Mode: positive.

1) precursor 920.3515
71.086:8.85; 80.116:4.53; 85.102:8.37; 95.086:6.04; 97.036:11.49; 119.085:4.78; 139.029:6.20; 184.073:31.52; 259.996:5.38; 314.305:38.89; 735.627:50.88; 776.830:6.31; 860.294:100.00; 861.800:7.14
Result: By mass alone: 95.086 C7H11+, 85.102 C6H13+, 71.086 C5H11+. Elutes at 14.0 min. CE 30.

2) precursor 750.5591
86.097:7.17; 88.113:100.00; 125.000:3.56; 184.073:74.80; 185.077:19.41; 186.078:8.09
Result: By mass alone: 88.113 C5H14N+, 86.097 C5H12N+. Elutes at 14.2 min. CE 30.

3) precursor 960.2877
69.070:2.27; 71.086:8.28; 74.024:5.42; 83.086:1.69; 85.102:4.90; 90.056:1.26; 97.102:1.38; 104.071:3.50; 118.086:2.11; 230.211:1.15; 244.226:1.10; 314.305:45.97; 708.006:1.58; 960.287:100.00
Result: By mass alone: 104.071 C4H10NO2+, 85.102 C6H13+, 74.024 C2H4NO2+. Elutes at 14.1 min. CE 30.

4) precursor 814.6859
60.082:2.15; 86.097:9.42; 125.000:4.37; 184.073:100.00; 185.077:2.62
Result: [M+H]+ of SM 42:2;O2, C47H93N2O6P. What was isolated is the M+1 isotope of that ion. Estimated probability 0.93. The spectrum may be mixed. Elutes at 14.3 min. CE 30.

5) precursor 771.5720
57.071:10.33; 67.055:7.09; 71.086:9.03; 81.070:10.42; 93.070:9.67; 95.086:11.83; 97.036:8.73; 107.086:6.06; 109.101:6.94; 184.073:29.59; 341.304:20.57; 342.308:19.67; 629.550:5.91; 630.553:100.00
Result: Composition C43H81NO8P+; not identified further. Class: Glycerophospholipids. What was isolated is the M+1 isotope of that ion. Estimated probability 0.98. Elutes at 14.2 min. CE 30.

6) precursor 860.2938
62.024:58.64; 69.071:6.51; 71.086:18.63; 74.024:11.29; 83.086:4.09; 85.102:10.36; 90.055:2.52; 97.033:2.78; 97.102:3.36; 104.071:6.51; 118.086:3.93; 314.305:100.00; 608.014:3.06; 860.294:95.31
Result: By mass alone: 104.071 C4H10NO2+, 85.102 C6H13+, 74.024 C2H4NO2+. Elutes at 14.1 min. CE 30.

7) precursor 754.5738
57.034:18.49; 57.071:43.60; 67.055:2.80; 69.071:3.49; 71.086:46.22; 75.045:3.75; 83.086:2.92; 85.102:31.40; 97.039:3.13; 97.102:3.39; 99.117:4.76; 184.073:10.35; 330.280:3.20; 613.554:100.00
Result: Tentative composition C43H81NO7P+. Class: Glycerophospholipids. Estimated probability 0.86. Elutes at 14.1 min. CE 30.
Annotated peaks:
184.073 C5H15NO4P+
99.117 C7H15+
85.102 C6H13+
71.086 C5H11+
57.071 C4H9+
57.034 C3H5O+

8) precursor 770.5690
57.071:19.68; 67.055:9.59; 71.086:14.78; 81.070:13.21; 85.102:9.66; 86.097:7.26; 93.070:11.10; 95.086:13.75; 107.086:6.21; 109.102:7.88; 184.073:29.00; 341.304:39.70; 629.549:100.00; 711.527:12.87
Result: Composition C43H81NO8P+; not identified further. Elutes at 14.2 min. CE 30.

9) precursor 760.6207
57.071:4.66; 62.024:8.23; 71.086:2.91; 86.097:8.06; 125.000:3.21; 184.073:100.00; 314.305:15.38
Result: Likely the lipid PC O-35:1 (C43H86NO7P, [M+H]+). Estimated probability 0.90. The spectrum may be mixed. Elutes at 14.1 min. CE 30.
Annotated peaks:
184.073 C5H15NO4P+
86.097 C5H12N+
62.024 CH4NO2+
57.071 C4H9+

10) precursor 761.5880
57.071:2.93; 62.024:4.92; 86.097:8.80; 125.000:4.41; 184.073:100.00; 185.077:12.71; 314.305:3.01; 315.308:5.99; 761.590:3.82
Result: Likely the lipid PC 34:1 (C42H82NO8P, [M+H]+). What was isolated is the M+1 isotope of that ion. Estimated probability 0.87. Elutes at 14.3 min. CE 30.

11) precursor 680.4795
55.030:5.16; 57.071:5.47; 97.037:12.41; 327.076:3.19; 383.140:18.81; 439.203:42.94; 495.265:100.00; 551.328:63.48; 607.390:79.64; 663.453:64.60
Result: Composition C42H67NO4P+; not identified further. Elutes at 14.1 min. CE 30.

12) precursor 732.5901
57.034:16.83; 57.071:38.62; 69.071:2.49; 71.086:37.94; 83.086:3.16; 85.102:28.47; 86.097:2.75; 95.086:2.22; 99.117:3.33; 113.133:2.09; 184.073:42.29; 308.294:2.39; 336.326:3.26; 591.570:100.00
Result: Composition C41H83NO7P+; not identified further. Class: Glycerophospholipids. Estimated probability 0.98. Elutes at 14.3 min. CE 30.
Annotated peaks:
184.073 C5H15NO4P+
85.102 C6H13+
71.086 C5H11+
57.071 C4H9+
57.034 C3H5O+

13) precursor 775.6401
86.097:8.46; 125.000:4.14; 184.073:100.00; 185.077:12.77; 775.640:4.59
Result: Likely the lipid PC O-36:1 (C44H88NO7P, [M+H]+). What was isolated is the M+1 isotope of that ion. Estimated probability 0.84. Elutes at 14.2 min. CE 30.

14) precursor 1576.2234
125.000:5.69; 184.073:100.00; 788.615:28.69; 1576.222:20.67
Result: [2M+H]+ of PC 36:1, C44H86NO8P. This ion alone may not settle the call. Estimated probability 0.90. Elutes at 14.1 min. CE 30.
Annotated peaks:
1576.222 C88H173N2O16P2+ precursor
184.073 C5H15NO4P+
125.000 C2H6O4P+

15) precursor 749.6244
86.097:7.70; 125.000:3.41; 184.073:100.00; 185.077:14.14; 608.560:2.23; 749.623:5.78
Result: [M+H]+ of PC O-34:0, C42H86NO7P. What was isolated is the M+1 isotope of that ion. Estimated probability 0.92. Elutes at 14.2 min. CE 30.

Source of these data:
Organism or sample type: Mus musculus
Acquired on: Thermo Q Exactive Plus Orbitrap
Time: 48 hours after transfection
Material: Neuro2A cells
Strain: N2A Piezo1 knockout cell line
Method: positive ionization, reversed phase lipidomics
Sample: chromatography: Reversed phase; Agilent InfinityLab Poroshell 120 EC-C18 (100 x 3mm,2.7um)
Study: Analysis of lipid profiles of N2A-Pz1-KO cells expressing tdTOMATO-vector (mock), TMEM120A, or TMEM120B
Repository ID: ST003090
